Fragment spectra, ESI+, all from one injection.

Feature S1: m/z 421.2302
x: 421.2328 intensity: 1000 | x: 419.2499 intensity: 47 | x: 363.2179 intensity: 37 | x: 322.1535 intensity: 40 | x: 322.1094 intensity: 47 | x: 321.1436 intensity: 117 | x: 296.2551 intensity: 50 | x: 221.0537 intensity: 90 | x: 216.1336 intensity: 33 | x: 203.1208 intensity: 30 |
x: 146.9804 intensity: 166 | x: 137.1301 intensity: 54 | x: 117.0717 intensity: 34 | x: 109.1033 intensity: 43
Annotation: Likely Tri(butoxyethyl)phosphate, CCCCOCCOP(=O)(OCCOCCCC)OCCOCCCC (C18H39O7P, [M+Na]+). Likely class: Organic phosphoric acids and derivatives. RT 550 s.
Chance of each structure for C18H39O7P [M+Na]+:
71% Tri(butoxyethyl)phosphate, CCCCOCCOP(=O)(OCCOCCCC)OCCOCCCC
29% something else
Fragment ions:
146.9804 = C2H5NaO4P+
221.0537 = C6H15NaO5P+
321.1436 = C12H27NaO6P+ (C6H12O lost)
421.2328 = C18H39NaO7P+ precursor

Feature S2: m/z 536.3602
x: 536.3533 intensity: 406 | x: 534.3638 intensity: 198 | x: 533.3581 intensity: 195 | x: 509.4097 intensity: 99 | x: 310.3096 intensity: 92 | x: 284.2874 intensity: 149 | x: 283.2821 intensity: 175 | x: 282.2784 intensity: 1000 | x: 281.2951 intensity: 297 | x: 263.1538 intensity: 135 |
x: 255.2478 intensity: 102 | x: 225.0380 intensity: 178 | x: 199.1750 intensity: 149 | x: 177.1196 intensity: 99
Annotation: Unknown. RT 552 s.

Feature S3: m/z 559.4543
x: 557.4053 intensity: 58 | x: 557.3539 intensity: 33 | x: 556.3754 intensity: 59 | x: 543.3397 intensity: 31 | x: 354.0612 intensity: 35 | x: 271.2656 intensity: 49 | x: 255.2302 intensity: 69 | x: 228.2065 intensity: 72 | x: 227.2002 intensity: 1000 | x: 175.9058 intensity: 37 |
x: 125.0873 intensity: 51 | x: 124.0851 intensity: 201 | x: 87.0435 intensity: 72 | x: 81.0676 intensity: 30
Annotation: Best ion formula, uncertain: C32H63O7+. A better scan would help confirm this. RT 553 s.
Chance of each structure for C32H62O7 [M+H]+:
18% CCCCCCCCCCCC(=O)OCCOCCOCCOCCOC(=O)CCCCCCCCCCC
82% something else
Fragment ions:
87.0435 = C4H7O2+
227.2002 = C14H27O2+
255.2302 = C16H31O2+

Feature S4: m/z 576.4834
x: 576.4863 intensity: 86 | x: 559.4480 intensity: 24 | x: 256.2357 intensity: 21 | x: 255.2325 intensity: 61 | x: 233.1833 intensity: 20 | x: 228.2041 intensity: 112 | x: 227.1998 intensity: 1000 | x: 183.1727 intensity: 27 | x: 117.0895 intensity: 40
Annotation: Best ion formula, uncertain: C32H66NO7+. This ion alone may not settle the call. RT 554 s.
Fragment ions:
227.1998 = C14H27O2+
255.2325 = C16H31O2+
576.4863 = C32H66NO7+ precursor

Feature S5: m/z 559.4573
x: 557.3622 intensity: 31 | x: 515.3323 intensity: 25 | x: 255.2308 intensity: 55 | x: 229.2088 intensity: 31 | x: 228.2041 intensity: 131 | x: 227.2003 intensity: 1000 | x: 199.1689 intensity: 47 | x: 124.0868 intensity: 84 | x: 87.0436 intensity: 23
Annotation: Best ion formula, uncertain: C32H63O7+. A better scan would help confirm this. RT 554 s.
Chance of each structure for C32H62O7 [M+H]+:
18% CCCCCCCCCCCC(=O)OCCOCCOCCOCCOC(=O)CCCCCCCCCCC
82% something else
Fragment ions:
199.1689 = C12H23O2+
227.2003 = C14H27O2+
255.2308 = C16H31O2+

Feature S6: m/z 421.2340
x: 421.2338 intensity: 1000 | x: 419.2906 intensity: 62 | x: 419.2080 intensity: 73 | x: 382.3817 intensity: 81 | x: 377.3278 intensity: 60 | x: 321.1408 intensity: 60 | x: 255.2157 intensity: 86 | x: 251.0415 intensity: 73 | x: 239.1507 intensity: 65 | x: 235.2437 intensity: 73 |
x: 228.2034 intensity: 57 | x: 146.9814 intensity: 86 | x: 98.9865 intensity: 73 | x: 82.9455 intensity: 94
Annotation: Best ion formula, uncertain: C18H39NaO7P+. A better scan would help confirm this. RT 554 s.

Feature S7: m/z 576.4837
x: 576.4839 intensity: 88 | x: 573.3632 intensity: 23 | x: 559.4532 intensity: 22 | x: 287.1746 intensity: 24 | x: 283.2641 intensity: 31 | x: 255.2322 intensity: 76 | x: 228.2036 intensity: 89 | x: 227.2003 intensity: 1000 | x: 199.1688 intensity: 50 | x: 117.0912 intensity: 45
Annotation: Tentatively CCCCCCCCCCCC(=O)OCCOCCOCCOCCOC(=O)CCCCCCCCCCC or a related isomer (C32H62O7, [M+NH4]+). Likely class: Glycerolipids. RT 555 s.
Chance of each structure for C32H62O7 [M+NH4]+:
64% CCCCCCCCCCCC(=O)OCCOCCOCCOCCOC(=O)CCCCCCCCCCC
36% something else
Fragment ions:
117.0912 = C6H13O2+
199.1688 = C12H23O2+
227.2003 = C14H27O2+
255.2322 = C16H31O2+
576.4839 = C32H66NO7+ precursor

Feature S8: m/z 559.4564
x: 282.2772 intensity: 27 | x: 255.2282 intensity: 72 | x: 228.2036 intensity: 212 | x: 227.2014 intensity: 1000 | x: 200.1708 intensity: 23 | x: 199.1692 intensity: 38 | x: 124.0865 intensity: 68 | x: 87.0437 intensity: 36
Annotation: Composition C32H63O7+; not identified further. A better scan would help confirm this. RT 555 s.
Fragment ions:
227.2014 = C14H27O2+

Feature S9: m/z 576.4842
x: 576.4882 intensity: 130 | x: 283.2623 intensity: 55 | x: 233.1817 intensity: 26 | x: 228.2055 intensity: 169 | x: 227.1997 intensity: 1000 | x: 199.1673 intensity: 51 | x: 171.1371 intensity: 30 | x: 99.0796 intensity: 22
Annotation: Best ion formula, uncertain: C32H66NO7+. This ion alone may not settle the call. RT 556 s.
Fragment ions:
227.1997 = C14H27O2+
283.2623 = C18H35O2+
576.4882 = C32H66NO7+ precursor

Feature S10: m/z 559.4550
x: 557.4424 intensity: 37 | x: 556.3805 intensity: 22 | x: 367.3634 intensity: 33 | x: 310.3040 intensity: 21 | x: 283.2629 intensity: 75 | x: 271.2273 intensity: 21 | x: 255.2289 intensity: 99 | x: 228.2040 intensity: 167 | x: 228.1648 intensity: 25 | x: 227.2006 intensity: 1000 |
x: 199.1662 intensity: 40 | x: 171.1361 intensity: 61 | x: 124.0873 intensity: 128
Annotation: Tentatively CCCCCCCCCCCC(=O)OCCOCCOCCOCCOC(=O)CCCCCCCCCCC or a related isomer (C32H62O7, [M+H]+). RT 556 s.
Chance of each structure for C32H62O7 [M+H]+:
65% CCCCCCCCCCCC(=O)OCCOCCOCCOCCOC(=O)CCCCCCCCCCC
35% something else
Fragment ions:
227.2006 = C14H27O2+
283.2629 = C18H35O2+

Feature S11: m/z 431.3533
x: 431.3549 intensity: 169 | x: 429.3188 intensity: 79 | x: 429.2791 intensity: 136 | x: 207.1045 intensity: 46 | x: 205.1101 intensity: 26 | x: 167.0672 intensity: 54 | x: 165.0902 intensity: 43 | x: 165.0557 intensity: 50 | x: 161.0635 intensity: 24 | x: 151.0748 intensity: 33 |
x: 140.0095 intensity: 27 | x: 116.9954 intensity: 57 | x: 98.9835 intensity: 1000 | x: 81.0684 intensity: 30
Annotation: Best ion formula, uncertain: C28H47O3+. A better scan would help confirm this. Much of the strong signal is not assigned to this ion. RT 556 s.

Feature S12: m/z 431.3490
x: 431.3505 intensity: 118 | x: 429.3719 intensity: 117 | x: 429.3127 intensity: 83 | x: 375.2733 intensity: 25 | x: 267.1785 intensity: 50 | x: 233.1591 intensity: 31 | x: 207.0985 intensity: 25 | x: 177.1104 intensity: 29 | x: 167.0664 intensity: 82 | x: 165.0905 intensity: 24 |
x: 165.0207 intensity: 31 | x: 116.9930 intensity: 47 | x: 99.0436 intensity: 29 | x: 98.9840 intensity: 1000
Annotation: Best ion formula, uncertain: C28H47O3+. A better scan would help confirm this. Much of the strong signal is not assigned to this ion. RT 557 s.

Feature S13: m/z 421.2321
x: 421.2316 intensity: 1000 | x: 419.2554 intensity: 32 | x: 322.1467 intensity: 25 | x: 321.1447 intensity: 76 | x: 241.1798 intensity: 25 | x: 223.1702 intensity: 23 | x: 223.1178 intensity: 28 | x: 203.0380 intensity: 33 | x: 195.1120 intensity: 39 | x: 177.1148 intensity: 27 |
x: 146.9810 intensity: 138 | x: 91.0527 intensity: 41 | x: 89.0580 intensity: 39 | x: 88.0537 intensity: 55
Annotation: Likely Tri(butoxyethyl)phosphate, CCCCOCCOP(=O)(OCCOCCCC)OCCOCCCC (C18H39O7P, [M+Na]+). RT 558 s.

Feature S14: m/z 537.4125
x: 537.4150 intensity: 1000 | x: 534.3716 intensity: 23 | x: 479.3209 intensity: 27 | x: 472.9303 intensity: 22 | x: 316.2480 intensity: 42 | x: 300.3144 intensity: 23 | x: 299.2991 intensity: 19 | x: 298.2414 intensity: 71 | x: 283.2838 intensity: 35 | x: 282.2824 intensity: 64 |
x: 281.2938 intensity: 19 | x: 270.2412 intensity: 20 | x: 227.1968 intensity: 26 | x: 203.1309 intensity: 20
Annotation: Best ion formula, uncertain: C30H58NaO6+. This ion alone may not settle the call. RT 559 s.

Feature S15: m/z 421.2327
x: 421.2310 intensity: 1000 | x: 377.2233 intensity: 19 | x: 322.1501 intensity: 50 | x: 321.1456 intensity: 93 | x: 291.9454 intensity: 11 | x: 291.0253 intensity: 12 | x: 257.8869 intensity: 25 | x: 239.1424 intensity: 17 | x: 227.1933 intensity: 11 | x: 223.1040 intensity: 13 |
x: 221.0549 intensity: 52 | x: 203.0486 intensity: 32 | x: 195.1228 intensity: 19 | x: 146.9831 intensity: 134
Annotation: Likely Tri(butoxyethyl)phosphate, CCCCOCCOP(=O)(OCCOCCCC)OCCOCCCC (C18H39O7P, [M+Na]+). Likely class: Organic phosphoric acids and derivatives. RT 560 s.
Chance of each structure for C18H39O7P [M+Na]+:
87% Tri(butoxyethyl)phosphate, CCCCOCCOP(=O)(OCCOCCCC)OCCOCCCC
13% something else
Fragment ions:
146.9831 = C4H4O4P+
221.0549 = C6H15NaO5P+
421.2310 = C18H39NaO7P+ precursor

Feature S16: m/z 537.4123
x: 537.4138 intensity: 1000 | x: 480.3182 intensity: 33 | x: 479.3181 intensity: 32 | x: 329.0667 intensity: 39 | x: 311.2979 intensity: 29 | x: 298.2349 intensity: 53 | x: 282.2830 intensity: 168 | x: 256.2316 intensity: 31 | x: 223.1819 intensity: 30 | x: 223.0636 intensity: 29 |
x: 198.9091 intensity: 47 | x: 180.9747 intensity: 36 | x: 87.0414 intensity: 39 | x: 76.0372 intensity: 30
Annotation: Best ion formula, uncertain: C30H58NaO6+. This ion alone may not settle the call. RT 560 s.

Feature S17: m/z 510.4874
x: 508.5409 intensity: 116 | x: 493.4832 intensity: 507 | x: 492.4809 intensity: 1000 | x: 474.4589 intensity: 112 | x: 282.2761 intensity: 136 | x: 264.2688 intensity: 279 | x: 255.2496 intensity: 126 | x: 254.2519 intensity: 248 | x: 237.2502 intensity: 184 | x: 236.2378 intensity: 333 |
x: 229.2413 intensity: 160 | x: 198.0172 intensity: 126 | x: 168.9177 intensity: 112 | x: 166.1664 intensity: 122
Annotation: Composition C32H64NO3+; not identified further. RT 561 s.

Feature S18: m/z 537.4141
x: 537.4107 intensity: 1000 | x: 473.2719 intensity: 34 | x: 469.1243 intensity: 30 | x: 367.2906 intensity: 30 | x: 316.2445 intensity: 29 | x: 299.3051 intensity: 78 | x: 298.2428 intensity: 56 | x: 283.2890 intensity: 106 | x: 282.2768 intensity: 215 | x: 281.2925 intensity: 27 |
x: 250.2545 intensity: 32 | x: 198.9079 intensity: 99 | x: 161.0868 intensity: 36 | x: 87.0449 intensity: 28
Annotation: Best ion formula, uncertain: C30H58NaO6+. This ion alone may not settle the call. RT 561 s.

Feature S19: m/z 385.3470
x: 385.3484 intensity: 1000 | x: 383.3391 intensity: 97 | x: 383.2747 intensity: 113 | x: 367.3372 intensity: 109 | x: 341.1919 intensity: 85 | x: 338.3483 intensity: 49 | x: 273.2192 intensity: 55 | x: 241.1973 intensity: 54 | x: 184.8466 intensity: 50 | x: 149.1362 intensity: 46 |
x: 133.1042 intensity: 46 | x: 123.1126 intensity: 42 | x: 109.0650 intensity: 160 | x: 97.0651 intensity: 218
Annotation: Composition C27H45O+; not identified further. RT 566 s.

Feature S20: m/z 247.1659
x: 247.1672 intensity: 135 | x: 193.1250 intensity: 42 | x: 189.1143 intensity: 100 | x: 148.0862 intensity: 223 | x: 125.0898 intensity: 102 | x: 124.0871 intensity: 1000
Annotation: Best ion formula, uncertain: C12H19N6+. RT 567 s.
Fragment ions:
124.0871 = C6H10N3+ (C6H9N3 lost)
148.0862 = C8H10N3+ (C4H9N3 lost)
247.1672 = C12H19N6+ precursor

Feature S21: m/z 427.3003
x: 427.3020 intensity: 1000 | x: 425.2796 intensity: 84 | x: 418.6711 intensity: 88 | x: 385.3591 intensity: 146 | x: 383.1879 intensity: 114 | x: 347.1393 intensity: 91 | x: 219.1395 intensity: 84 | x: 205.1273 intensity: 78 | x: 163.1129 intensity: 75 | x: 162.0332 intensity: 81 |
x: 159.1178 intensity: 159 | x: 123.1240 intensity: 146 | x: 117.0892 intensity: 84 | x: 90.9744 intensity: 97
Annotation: Best ion formula, uncertain: C22H44NaO6+. A better scan would help confirm this. RT 569 s.

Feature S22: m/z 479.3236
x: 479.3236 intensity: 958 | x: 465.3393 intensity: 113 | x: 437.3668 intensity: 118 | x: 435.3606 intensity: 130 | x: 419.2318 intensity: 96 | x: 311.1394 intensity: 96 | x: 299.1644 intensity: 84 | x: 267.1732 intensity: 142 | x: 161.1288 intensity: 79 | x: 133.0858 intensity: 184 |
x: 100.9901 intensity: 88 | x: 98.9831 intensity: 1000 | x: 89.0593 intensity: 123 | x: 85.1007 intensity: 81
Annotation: Fragments with one fitting formula: 89.0593 C4H9O2+, 85.1007 C6H13+. RT 572 s.

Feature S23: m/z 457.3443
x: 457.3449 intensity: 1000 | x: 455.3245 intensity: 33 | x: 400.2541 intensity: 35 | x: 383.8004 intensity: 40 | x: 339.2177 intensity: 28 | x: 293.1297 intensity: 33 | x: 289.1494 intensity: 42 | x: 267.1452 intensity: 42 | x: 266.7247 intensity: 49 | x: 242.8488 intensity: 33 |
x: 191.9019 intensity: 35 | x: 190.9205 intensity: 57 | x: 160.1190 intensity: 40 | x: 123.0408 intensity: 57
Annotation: Best ion formula, uncertain: C28H45N2O3+. A better scan would help confirm this. RT 573 s.

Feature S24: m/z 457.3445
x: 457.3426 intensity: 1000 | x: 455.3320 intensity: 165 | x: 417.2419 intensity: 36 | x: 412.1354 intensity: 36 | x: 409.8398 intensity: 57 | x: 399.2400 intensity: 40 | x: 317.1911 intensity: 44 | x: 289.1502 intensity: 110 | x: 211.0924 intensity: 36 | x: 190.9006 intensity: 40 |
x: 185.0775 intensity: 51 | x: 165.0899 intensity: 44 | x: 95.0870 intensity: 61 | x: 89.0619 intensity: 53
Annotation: Best ion formula, uncertain: C28H45N2O3+. A better scan would help confirm this. RT 573 s.

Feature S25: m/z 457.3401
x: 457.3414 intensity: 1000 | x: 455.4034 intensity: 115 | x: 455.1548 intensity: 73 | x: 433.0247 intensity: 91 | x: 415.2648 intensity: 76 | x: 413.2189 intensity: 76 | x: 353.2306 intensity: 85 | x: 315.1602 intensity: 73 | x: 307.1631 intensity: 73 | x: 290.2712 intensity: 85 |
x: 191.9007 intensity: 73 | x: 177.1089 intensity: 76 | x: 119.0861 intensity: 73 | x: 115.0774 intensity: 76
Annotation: Best ion formula, uncertain: C28H45N2O3+. A better scan would help confirm this. RT 575 s.

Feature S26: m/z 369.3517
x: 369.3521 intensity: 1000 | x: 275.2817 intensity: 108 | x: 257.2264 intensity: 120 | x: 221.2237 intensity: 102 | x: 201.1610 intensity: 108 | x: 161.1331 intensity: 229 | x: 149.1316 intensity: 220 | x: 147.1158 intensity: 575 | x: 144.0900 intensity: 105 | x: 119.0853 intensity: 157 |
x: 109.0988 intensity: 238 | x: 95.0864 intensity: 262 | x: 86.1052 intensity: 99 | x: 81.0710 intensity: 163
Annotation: Composition C27H45+; not identified further. RT 579 s.

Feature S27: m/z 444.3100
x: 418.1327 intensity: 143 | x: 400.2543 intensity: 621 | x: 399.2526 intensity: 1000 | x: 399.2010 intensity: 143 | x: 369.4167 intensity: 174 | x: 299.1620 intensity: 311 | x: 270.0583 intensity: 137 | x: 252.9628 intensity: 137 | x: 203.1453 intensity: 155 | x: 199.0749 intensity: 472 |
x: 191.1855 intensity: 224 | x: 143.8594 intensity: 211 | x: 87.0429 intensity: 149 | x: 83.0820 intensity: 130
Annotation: Precursor loses C2H7N to 399.2526. Fragments with one fitting formula: 87.0429 C4H7O2+. RT 579 s.

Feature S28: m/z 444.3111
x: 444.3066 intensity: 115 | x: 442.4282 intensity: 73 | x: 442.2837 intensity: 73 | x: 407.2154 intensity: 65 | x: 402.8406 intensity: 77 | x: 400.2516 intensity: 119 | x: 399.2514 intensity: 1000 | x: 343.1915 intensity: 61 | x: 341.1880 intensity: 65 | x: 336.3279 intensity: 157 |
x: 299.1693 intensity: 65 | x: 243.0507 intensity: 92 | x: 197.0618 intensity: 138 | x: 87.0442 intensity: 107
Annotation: Precursor loses C2H7N to 399.2514. Fragments with one fitting formula: 87.0442 C4H7O2+. Candidate ion formulas, none certain: C27H42NO4+, score 0.20. RT 579 s.

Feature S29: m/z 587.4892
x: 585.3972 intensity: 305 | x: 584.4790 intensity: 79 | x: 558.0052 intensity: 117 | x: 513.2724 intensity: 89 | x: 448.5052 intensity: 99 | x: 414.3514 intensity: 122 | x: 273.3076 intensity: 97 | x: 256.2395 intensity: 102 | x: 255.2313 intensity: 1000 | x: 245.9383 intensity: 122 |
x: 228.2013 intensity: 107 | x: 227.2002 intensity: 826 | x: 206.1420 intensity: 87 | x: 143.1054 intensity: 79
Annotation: Best ion formula, uncertain: C34H67O7+. RT 580 s.
Fragment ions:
143.1054 = C8H15O2+
227.2002 = C14H27O2+
255.2313 = C16H31O2+

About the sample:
Organism or sample type: Homo sapiens
MS platform: maXis
Study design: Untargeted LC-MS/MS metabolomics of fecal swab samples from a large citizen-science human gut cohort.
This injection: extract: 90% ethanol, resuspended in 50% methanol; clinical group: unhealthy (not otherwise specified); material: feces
Project: AmericanGut3K dataset
Repository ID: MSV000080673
